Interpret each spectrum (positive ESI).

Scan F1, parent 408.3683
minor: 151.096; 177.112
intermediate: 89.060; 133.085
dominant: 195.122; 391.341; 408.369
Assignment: Losses from the precursor: NH3 to 391.341. [M+NH4]+ of C22H46O5; a weak lead is 2-[2-[2-(2-tetradecoxyethoxy)ethoxy]ethoxy]ethanol, CCCCCCCCCCCCCCOCCOCCOCCOCCO or something close to it. RT 2.6 min.
Candidates for C22H46O5 [M+NH4]+, with the chance of each: 2-[2-[2-(2-tetradecoxyethoxy)ethoxy]ethoxy]ethanol, CCCCCCCCCCCCCCOCCOCCOCCOCCO: 0.51; other: 0.49

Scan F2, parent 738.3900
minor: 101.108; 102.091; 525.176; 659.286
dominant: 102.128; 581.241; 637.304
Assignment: By mass alone: 102.128 C6H16N+, 101.108 C5H13N2+. No confident formula. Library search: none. RT 2.7 min.

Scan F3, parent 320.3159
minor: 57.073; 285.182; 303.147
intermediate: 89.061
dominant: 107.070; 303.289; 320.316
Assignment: Losses from the precursor: NH3 to 303.289. By mass alone: 107.070 C4H11O3+. No confident formula. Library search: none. RT 2.8 min.

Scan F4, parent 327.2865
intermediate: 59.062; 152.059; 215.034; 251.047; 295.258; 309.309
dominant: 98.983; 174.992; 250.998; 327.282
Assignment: No confident formula. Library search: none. RT 2.8 min.

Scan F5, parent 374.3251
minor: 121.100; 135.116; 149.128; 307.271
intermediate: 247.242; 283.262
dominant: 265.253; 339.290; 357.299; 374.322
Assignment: Losses from the precursor: NH3 to 357.299, C3H9NO2 to 283.262. Likely the lipid MG 18:1 (C21H40O4, [M+NH4]+). RT 2.9 min.

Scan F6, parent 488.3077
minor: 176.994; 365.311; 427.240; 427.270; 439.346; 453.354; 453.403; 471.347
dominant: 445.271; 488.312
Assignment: Best ion formula, uncertain: C23H48NNaO6P+. A better scan would help confirm this. RT 2.9 min.

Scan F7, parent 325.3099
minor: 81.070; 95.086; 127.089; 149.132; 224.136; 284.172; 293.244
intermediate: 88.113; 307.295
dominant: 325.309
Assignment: Best ion formula, uncertain: C21H41O2+. RT 3.0 min.

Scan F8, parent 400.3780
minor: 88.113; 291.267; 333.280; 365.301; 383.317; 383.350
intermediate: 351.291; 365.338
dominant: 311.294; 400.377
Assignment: Losses from the precursor: NH3 to 383.350. Best ion formula, uncertain: C24H50NO3+. RT 3.0 min.
Candidates, with the chance of each: 2-hydroxyethyl-dimethyl-(2-octadecanoyloxyethyl)azanium, CCCCCCCCCCCCCCCCCC(=O)OCC[N+](C)(C)CCO as [M]+: 0.10; 23-oxotetracosanoic acid, CC(=O)CCCCCCCCCCCCCCCCCCCCCC(=O)O as [M+NH4]+: 0.04; other: 0.86

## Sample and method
Source: Mus musculus
Sample metadata: method: positive mode; genotype: mdx/mTR mutant; health: muscular dystrophy model; material: tibialis anterior skeletal muscle
Title: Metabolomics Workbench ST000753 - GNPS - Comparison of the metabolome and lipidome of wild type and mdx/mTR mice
